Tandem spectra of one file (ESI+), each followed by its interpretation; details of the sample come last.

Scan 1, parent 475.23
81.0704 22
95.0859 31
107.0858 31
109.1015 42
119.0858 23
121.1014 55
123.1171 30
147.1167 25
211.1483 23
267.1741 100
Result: Low-mass fragments fit 119.0858 C9H11+, 109.1015 C8H13+, 107.0858 C8H11+, 95.0859 C7H11+, 81.0704 C6H9+. RT = 5.5 min

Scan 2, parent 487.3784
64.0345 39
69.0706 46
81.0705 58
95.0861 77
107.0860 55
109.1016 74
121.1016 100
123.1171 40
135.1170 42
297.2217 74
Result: Low-mass fragments fit 109.1016 C8H13+, 107.0860 C8H11+, 95.0861 C7H11+, 81.0705 C6H9+, 69.0706 C5H9+. RT = 6.0 min

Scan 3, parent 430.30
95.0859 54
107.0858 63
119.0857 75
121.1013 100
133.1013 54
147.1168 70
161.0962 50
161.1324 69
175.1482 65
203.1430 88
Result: Low-mass fragments fit 161.1324 C12H17+, 119.0857 C9H11+, 107.0858 C8H11+, 95.0859 C7H11+. RT = 5.8 min

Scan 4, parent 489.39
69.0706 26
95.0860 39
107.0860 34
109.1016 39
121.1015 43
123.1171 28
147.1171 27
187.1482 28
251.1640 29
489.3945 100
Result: Low-mass fragments fit 109.1016 C8H13+, 107.0860 C8H11+, 95.0860 C7H11+, 69.0706 C5H9+. RT = 5.2 min

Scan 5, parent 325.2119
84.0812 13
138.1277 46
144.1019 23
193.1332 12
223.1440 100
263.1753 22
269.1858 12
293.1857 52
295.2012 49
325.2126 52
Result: Low-mass fragments fit 138.1277 C9H16N+, 84.0812 C5H10N+. RT = 5.8 min

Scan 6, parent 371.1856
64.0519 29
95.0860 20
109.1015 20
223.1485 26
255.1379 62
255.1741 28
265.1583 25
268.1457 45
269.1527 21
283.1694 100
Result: Low-mass fragments fit 109.1015 C8H13+, 95.0860 C7H11+. RT = 5.7 min

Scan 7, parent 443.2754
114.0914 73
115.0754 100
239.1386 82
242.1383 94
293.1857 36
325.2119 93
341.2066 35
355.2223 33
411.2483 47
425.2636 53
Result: Unassigned. RT = 4.8 min

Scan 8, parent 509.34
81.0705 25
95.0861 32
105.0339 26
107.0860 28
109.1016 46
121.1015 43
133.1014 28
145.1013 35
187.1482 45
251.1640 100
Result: Low-mass fragments fit 145.1013 C11H13+, 109.1016 C8H13+, 107.0860 C8H11+, 95.0861 C7H11+, 81.0705 C6H9+. RT = 5.5 min

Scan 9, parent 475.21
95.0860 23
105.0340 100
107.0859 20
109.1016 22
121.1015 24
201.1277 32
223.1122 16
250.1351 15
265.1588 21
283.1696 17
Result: Low-mass fragments fit 109.1016 C8H13+, 107.0859 C8H11+, 95.0860 C7H11+. RT = 5.2 min

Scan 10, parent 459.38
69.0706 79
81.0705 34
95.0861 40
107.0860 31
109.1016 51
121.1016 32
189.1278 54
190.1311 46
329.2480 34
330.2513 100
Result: Low-mass fragments fit 109.1016 C8H13+, 107.0860 C8H11+, 95.0861 C7H11+, 81.0705 C6H9+, 69.0706 C5H9+. RT = 5.8 min

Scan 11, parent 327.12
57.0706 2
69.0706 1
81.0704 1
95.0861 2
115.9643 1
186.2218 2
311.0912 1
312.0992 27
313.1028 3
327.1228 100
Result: Low-mass fragments fit 95.0861 C7H11+, 57.0706 C4H9+. RT = 6.1 min

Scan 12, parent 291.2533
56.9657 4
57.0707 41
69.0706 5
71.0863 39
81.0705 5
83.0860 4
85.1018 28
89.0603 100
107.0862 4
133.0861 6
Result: Low-mass fragments fit 89.0603 C4H9O2+, 85.1018 C6H13+, 71.0863 C5H11+, 57.0707 C4H9+. RT = 5.9 min

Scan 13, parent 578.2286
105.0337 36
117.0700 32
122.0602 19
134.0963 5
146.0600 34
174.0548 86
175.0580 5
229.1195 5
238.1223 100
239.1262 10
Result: Low-mass fragments fit 134.0963 C9H12N+, 117.0700 C9H9+. RT = 4.8 min

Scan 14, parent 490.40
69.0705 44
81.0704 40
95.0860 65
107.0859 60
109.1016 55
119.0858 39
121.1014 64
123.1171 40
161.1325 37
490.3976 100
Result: Low-mass fragments fit 161.1325 C12H17+, 119.0858 C9H11+, 109.1016 C8H13+, 107.0859 C8H11+, 95.0860 C7H11+, 81.0704 C6H9+, 69.0705 C5H9+. RT = 5.2 min

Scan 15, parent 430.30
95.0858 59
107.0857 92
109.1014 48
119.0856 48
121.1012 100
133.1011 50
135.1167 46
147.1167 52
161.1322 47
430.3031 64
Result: Low-mass fragments fit 161.1322 C12H17+, 119.0856 C9H11+, 109.1014 C8H13+, 107.0857 C8H11+, 95.0858 C7H11+. RT = 4.5 min

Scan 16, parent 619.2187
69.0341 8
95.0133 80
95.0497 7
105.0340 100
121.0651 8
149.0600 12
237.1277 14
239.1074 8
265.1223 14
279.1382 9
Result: Low-mass fragments fit 121.0651 C8H9O+, 95.0497 C6H7O+, 95.0133 C5H3O2+, 69.0341 C4H5O+. RT = 5.8 min

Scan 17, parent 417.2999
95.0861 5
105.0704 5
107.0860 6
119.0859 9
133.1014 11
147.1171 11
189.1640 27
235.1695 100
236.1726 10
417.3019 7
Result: Low-mass fragments fit 119.0859 C9H11+, 107.0860 C8H11+, 95.0861 C7H11+. RT = 5.2 min

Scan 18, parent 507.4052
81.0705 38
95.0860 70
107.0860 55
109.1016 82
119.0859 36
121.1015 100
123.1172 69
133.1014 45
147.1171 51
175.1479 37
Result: Low-mass fragments fit 119.0859 C9H11+, 109.1016 C8H13+, 107.0860 C8H11+, 95.0860 C7H11+, 81.0705 C6H9+. RT = 4.8 min

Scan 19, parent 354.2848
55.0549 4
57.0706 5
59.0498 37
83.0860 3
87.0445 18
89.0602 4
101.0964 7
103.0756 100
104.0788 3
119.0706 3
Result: Low-mass fragments fit 103.0756 C5H11O2+, 101.0964 C6H13O+, 87.0445 C4H7O2+, 59.0498 C3H7O+. RT = 5.1 min

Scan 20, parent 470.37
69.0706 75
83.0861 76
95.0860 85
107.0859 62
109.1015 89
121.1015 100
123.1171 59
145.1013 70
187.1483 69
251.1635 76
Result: Ion C31H49O3+, likely [M+H]+ of C31H48O3; structure open. The selected precursor is its M+1 isotope peak. RT = 4.9 min

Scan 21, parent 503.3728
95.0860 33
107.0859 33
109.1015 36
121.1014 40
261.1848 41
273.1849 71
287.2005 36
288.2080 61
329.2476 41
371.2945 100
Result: Low-mass fragments fit 109.1015 C8H13+, 107.0859 C8H11+, 95.0860 C7H11+. RT = 6.0 min

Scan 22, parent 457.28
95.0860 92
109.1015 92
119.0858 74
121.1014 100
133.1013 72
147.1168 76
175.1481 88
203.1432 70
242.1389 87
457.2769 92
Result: Low-mass fragments fit 119.0858 C9H11+, 109.1015 C8H13+, 95.0860 C7H11+. RT = 5.7 min

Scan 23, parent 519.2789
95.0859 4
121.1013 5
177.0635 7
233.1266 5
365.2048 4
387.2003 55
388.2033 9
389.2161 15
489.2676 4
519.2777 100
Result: Low-mass fragments fit 95.0859 C7H11+. RT = 4.8 min

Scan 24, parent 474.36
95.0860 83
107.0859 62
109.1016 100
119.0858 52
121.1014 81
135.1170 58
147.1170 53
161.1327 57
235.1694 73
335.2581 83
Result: Low-mass fragments fit 161.1327 C12H17+, 119.0858 C9H11+, 109.1016 C8H13+, 107.0859 C8H11+, 95.0860 C7H11+. RT = 5.0 min

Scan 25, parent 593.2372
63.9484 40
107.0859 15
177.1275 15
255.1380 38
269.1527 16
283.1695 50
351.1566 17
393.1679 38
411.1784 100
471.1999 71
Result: Low-mass fragments fit 107.0859 C8H11+. RT = 5.2 min

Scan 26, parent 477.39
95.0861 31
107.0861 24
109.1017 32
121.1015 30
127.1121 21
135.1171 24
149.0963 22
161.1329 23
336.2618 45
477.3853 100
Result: Low-mass fragments fit 161.1329 C12H17+, 127.1121 C8H15O+, 109.1017 C8H13+, 107.0861 C8H11+, 95.0861 C7H11+. RT = 5.0 min

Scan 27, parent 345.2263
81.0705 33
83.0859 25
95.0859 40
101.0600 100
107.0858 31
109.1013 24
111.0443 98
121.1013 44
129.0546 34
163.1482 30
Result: Low-mass fragments fit 163.1482 C12H19+, 111.0443 C6H7O2+, 109.1013 C8H13+, 107.0858 C8H11+, 101.0600 C5H9O2+, 95.0859 C7H11+, 83.0859 C6H11+, 81.0705 C6H9+. RT = 4.7 min

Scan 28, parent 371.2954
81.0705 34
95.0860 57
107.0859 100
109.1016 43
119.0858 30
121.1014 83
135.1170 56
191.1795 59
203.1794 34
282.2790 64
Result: Low-mass fragments fit 119.0858 C9H11+, 109.1016 C8H13+, 107.0859 C8H11+, 95.0860 C7H11+, 81.0705 C6H9+. RT = 5.6 min

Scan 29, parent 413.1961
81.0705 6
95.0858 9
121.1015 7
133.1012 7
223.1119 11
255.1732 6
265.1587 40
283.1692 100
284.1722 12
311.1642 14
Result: Low-mass fragments fit 95.0858 C7H11+, 81.0705 C6H9+. RT = 5.6 min

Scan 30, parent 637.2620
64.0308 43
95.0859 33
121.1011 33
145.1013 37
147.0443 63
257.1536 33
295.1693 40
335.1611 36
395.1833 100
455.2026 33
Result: Low-mass fragments fit 145.1013 C11H13+, 95.0859 C7H11+. RT = 5.6 min

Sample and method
Organism: Euphorbiaceae
Acquired on: Q-Exactive Plus
Preparation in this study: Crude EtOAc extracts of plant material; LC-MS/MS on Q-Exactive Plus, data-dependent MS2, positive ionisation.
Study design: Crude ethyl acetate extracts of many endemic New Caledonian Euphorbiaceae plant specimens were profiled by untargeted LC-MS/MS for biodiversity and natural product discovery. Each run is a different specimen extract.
Method: Q-Exactive Plus, ddMS2, positive mode
Material: plant crude extract
Setting: New Caledonia
Extract: ethyl acetate
Study: New Caledonian Euphorbiaceae part2
